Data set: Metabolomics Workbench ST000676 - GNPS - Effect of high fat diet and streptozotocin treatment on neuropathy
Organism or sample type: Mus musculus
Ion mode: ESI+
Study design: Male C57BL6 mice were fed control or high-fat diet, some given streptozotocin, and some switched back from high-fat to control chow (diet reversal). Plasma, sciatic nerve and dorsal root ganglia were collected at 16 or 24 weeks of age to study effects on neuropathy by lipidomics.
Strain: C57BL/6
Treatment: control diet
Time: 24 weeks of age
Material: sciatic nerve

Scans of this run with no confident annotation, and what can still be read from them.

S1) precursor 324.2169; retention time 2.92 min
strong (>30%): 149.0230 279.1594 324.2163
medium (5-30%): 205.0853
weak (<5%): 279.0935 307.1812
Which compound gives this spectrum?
Composition C18H30NO4+; not identified further. This scan alone may not settle the call.
Assigned peaks: 149.0230 C8H5O3+; 279.1594 C16H23O4+ (C2H7N lost); 324.2163 precursor

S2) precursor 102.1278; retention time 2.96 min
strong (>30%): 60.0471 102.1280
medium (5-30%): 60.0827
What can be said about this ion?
Best ion formula, uncertain: C6H16N+.

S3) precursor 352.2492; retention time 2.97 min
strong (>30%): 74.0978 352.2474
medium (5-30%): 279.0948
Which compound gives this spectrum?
Composition C20H34NO4+; not identified further. This scan alone may not settle the call.

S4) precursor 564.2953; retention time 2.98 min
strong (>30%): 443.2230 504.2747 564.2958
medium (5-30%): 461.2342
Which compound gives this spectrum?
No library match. Candidate ion formulas, none certain: C28H47NNaO7S+ 0.29; C33H42NO7+ 0.29. Mass differences fit C2H4O2 to 504.2747.

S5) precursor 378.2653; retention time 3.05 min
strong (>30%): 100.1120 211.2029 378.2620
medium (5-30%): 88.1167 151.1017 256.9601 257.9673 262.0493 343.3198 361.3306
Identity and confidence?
Best ion formula, uncertain: C22H36NO4+. This scan alone may not settle the call.

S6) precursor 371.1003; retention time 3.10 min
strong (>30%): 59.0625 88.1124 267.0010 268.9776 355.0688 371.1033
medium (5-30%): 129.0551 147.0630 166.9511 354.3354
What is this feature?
Likely siloxane background ion.

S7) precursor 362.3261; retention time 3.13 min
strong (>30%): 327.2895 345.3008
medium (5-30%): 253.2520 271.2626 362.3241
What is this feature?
Probably MG 17:0, C20H40O4, as [M+NH4]+.
Assigned peaks: 253.2520 C17H33O+; 271.2626 C17H35O2+ (C3H9NO2 lost); 327.2895 C20H39O3+ (H2O + NH3 lost); 345.3008 C20H41O4+ (NH3 lost); 362.3241 precursor

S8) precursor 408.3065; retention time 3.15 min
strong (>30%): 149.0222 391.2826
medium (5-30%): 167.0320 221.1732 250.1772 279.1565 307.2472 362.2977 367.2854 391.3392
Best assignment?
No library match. Candidate ion formulas, none certain: C22H43NNaO4+ 0.14.

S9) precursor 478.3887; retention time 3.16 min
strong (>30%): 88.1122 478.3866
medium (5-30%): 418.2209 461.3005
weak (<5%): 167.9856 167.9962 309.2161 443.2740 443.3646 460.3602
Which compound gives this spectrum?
Best ion formula, uncertain: C29H52NO4+.
Assigned peaks: 88.1122 C5H14N+; 478.3866 precursor

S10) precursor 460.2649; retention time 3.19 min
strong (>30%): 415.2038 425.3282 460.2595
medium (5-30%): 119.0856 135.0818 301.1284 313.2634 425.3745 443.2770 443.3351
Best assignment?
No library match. No confident formula. Low-mass fragments fit 119.0856 C9H11+.

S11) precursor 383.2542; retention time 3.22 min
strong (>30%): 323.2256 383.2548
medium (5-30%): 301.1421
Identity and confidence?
Composition C20H40KO4+; not identified further. Another ion of the same compound would help confirm this.

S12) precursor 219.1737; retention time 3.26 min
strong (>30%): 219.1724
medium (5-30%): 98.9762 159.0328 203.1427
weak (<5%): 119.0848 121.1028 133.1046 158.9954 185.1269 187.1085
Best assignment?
Composition C15H23O+; not identified further. This scan alone may not settle the call.

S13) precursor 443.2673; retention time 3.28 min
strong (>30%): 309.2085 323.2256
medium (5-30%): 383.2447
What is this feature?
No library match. Candidate ion formulas, none certain: C20H45O6P2+ 0.12.

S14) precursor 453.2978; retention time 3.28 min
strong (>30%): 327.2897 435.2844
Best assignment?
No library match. Candidate ion formulas, none certain: C27H42NaO4+ 0.13.

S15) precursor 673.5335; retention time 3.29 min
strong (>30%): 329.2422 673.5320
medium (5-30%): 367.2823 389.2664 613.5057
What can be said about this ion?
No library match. Candidate ion formulas, none certain: C37H73N2O8+ 0.21.

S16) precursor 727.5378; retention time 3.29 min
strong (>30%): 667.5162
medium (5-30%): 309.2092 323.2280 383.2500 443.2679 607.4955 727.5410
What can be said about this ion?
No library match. Candidate ion formulas, none certain: C40H76N2O7P+ 0.15. Mass differences fit C2H4O2 to 667.5162.

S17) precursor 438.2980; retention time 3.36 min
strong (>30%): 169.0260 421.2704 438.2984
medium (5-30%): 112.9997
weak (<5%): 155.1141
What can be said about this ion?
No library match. Candidate ion formulas, none certain: C21H45NO6P+ 0.42. Mass differences fit NH3 to 421.2704.

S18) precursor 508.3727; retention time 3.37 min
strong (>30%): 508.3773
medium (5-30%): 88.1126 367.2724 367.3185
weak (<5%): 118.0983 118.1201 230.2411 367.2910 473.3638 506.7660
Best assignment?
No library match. No confident formula. Low-mass fragments fit 118.0983 C4H12N3O+, 88.1126 C5H14N+.

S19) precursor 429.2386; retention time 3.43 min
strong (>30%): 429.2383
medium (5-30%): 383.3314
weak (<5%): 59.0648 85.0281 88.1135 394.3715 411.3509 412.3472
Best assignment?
Best ion formula, uncertain: C24H38KO4+. Another ion of the same compound would help confirm this.

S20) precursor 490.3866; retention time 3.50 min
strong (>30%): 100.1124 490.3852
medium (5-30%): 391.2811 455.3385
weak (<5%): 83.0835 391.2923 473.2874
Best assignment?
C30H52NO4+; most likely C30H51NO4 as [M+H]+. No structure assigned.
Assigned peaks: 100.1124 C6H14N+; 490.3852 precursor

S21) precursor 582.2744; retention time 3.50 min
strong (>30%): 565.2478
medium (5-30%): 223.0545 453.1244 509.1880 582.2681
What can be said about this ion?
Best ion formula, uncertain: C29H46NO7P2+.
Assigned peaks: 453.1244 C21H27O7P2+; 565.2478 C29H43O7P2+ (NH3 lost); 582.2681 precursor

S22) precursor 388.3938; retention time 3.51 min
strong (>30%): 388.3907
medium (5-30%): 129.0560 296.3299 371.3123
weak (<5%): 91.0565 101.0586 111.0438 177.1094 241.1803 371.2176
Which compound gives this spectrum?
[M]+ of C27H50N; probably N-Benzyldimethylstearyl ammonium, CCCCCCCCCCCCCCCCCC[N+](C)(C)Cc1ccccc1 or a near isomer.

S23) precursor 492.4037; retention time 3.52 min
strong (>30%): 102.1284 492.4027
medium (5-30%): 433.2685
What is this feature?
Best ion formula, uncertain: C30H54NO4+.

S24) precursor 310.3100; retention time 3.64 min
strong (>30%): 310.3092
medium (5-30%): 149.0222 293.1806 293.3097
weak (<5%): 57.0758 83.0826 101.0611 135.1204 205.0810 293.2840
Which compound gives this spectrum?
Best ion formula, uncertain: C20H40NO+.

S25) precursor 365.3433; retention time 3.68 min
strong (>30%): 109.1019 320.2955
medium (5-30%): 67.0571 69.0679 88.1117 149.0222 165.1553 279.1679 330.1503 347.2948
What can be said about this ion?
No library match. No confident formula. Low-mass fragments fit 109.1019 C8H13+, 88.1117 C5H14N+.

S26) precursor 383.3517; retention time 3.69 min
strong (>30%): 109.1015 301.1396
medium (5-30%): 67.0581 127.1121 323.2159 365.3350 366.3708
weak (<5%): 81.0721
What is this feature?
Best ion formula, uncertain: C24H47O3+. Another ion of the same compound would help confirm this.

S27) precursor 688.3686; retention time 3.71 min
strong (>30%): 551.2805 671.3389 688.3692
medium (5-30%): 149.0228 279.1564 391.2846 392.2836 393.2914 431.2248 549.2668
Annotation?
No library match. No confident formula.

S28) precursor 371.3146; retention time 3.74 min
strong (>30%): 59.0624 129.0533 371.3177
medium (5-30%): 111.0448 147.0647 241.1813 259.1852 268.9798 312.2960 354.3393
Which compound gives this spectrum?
Composition C22H43O4+; not identified further. This scan alone may not settle the call.

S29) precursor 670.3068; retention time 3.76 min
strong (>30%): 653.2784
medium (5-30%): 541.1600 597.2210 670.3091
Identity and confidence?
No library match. Candidate ion formulas, none certain: C36H45N3NaO8+ 0.24; C36H43F3N3O6+ 0.11. Mass differences fit NH3 to 653.2784.

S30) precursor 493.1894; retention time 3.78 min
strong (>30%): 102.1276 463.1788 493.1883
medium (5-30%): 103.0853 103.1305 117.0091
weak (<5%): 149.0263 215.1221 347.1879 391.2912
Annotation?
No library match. No confident formula. Mass differences fit CH2O to 463.1788. Low-mass fragments fit 102.1276 C6H16N+.

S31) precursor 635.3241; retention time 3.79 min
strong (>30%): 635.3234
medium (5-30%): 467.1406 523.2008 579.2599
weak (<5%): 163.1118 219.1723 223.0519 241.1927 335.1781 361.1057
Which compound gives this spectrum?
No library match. No confident formula. Mass differences fit C4H8 to 579.2599. Low-mass fragments fit 163.1118 C11H15O+.

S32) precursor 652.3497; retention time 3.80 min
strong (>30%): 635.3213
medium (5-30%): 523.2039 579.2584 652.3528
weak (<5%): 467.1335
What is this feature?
Best ion formula, uncertain: C34H56NO7P2+.
Assigned peaks: 635.3213 C34H53O7P2+ (NH3 lost); 652.3528 precursor

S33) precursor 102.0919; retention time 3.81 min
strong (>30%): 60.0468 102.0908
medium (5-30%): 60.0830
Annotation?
Best ion formula, uncertain: C5H12NO+. Some main peaks are unassigned, so the spectrum may be mixed.

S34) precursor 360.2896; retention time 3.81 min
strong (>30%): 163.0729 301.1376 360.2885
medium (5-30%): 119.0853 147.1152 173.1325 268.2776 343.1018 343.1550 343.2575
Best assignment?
Best ion formula, uncertain: C23H38NO2+. This scan alone may not settle the call.
